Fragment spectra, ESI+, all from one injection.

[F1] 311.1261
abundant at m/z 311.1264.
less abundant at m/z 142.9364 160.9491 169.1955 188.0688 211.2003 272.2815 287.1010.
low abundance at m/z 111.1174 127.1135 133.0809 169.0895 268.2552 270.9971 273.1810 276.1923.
Low-mass fragments fit 111.1174 C8H15+. Formula: undetermined. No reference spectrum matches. It comes off at 341 s.

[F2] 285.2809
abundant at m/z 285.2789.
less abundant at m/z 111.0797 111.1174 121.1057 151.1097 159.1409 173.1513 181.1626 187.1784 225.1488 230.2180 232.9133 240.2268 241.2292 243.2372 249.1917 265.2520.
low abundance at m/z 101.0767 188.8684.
Tentative composition C18H37O2+. This scan alone may not settle the call. Much of the strong signal is not assigned to this ion. It comes off at 339 s.

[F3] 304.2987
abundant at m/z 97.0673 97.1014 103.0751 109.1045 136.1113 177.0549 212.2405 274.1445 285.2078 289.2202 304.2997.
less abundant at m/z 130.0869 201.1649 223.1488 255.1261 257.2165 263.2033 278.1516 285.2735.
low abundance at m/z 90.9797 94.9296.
Tentative composition C21H38N+. This scan alone may not settle the call. Much of the strong signal is not assigned to this ion. It comes off at 340 s.

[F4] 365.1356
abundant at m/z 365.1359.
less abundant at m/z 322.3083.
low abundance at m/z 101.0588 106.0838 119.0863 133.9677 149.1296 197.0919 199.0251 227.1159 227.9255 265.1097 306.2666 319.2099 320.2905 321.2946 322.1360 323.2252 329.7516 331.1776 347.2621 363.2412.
Tentative composition C20H22NaO5+. Another ion of the same compound would help confirm this. It comes off at 376 s.

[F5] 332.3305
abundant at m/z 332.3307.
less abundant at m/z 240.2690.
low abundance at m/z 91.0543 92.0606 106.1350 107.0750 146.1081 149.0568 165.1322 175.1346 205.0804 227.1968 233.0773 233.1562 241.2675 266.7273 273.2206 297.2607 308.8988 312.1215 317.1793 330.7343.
[M]+ of C23H42N; a weak lead is Benzyl-dimethyl-tetradecylammonium, CCCCCCCCCCCCCC[N+](C)(C)Cc1ccccc1 or something close to it. It comes off at 388 s.

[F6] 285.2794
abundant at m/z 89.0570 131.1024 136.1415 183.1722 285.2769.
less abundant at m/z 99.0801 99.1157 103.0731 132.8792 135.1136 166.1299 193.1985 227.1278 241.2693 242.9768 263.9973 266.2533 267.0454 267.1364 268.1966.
Tentative composition C18H37O2+. This scan alone may not settle the call. Much of the strong signal is not assigned to this ion. It comes off at 340 s.

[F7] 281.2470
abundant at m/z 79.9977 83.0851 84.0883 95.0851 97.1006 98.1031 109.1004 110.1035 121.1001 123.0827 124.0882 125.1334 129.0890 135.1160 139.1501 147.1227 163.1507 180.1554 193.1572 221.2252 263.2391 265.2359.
The ion is C18H33O2+. Much of the strong signal is not assigned to this ion. It comes off at 377 s.

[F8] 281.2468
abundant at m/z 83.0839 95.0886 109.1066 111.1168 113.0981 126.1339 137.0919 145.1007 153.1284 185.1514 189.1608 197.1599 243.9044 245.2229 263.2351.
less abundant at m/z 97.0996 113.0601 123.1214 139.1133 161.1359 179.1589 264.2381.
The ion is C18H33O2+. Much of the strong signal is not assigned to this ion. It comes off at 378 s.

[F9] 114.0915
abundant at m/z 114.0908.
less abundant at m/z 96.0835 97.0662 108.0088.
Tentative composition C6H12NO+. This scan alone may not settle the call. It comes off at 334 s.

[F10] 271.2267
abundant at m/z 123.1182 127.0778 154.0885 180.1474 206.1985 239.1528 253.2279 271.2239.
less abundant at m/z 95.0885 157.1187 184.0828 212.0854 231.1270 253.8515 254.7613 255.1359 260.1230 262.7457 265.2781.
Tentative composition C16H31O3+. This scan alone may not settle the call. Much of the strong signal is not assigned to this ion. It comes off at 372 s.

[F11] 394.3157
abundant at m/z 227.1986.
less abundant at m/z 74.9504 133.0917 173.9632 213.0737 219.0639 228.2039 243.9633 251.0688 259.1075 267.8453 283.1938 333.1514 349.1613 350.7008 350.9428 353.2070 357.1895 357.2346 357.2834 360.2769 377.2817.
The ion is C20H44NO6+. This scan alone may not settle the call. Much of the strong signal is not assigned to this ion. It comes off at 397 s.

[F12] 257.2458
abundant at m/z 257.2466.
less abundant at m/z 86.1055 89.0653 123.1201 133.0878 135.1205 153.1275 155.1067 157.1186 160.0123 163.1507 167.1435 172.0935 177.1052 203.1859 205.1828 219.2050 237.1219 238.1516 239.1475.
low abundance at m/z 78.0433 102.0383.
Tentative composition C16H33O2+. This scan alone may not settle the call. Much of the strong signal is not assigned to this ion. It comes off at 337 s.

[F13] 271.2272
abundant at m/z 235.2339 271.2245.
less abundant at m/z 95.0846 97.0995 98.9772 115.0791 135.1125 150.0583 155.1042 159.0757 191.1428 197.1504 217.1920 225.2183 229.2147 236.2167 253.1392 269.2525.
Tentative composition C16H31O3+. This scan alone may not settle the call. It comes off at 366 s.

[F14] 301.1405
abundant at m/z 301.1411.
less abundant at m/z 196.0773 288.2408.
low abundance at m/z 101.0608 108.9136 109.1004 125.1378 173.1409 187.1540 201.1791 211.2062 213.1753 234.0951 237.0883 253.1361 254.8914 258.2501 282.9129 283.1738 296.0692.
Tentative composition C16H22NaO4+. This scan alone may not settle the call. It comes off at 392 s.

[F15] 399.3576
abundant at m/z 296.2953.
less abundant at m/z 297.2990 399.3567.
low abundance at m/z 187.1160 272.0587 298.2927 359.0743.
Likely pendecamaine, CCCCCCCCCCCCCCCC(=O)NCCC[N+](C)(C)CC(=O)[O-] or a close isomer (C23H46N2O3, [M+H]+). This scan alone may not settle the call. Confidence 0.75. It comes off at 361 s.
Possible structures for C23H46N2O3 [M+H]+ (probability): pendecamaine, CCCCCCCCCCCCCCCC(=O)NCCC[N+](C)(C)CC(=O)[O-] (0.75); none of these (0.25)
Assigned peaks: m/z 296.2953 C19H38NO+; m/z 399.3567 C23H47N2O3+ precursor

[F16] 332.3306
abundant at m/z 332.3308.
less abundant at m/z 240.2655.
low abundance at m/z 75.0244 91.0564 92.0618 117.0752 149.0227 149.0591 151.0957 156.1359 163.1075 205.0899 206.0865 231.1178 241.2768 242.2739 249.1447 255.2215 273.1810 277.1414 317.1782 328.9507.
Tentative composition C23H42N+. It comes off at 387 s.

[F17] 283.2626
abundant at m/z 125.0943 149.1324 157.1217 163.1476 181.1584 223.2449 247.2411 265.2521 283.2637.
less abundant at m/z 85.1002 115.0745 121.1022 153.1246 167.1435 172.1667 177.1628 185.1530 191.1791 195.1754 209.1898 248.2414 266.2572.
The ion is C18H35O2+. It comes off at 399 s.

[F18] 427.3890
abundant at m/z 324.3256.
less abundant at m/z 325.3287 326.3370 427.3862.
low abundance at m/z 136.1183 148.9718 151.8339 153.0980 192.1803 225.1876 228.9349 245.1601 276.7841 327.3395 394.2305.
Tentative composition C25H51N2O3+. Confidence 0.54. It comes off at 395 s.
Possible structures for C25H50N2O3 [M+H]+ (probability): carboxymethyl-dimethyl-[3-(octadecanoylamino)propyl]azanium, CCCCCCCCCCCCCCCCCC(=O)NCCC[N+](C)(C)CC(=O)[O-] (0.37); none of these (0.63)
Assigned peaks: m/z 324.3256 C21H42NO+; m/z 427.3862 C25H51N2O3+ precursor

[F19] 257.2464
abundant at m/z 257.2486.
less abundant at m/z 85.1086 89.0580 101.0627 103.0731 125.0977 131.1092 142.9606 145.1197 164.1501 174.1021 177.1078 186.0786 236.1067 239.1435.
Tentative composition C16H33O2+. This scan alone may not settle the call. Much of the strong signal is not assigned to this ion. It comes off at 334 s.

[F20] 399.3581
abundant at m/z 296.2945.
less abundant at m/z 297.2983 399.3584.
Likely pendecamaine, CCCCCCCCCCCCCCCC(=O)NCCC[N+](C)(C)CC(=O)[O-] or a close isomer (C23H46N2O3, [M+H]+). Class: Carboxylic acids and derivatives. Confidence 0.80. It comes off at 359 s.
Possible structures for C23H46N2O3 [M+H]+ (probability): pendecamaine, CCCCCCCCCCCCCCCC(=O)NCCC[N+](C)(C)CC(=O)[O-] (0.80); none of these (0.20)
Assigned peaks: m/z 296.2945 C19H38NO+; m/z 399.3584 C23H47N2O3+ precursor

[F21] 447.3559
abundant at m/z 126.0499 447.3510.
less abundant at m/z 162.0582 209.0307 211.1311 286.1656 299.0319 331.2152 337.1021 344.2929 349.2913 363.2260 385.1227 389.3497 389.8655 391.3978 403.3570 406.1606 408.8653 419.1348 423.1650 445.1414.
Tentative composition C25H48N2NaO3+. Another ion of the same compound would help confirm this. Much of the strong signal is not assigned to this ion. It comes off at 370 s.

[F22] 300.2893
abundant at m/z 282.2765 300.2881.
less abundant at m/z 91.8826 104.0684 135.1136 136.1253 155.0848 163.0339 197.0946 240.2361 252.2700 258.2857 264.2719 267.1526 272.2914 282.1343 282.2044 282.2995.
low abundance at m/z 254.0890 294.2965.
The ion is C18H38NO2+. It comes off at 336 s.

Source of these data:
Organism: Homo sapiens
Instrument: maXis
Method: C18 positive ESI, maXis Q-TOF
Material: skin swab, Arm
Treatment: personal products before study
Clinical group: healthy
Time: week 0
Title: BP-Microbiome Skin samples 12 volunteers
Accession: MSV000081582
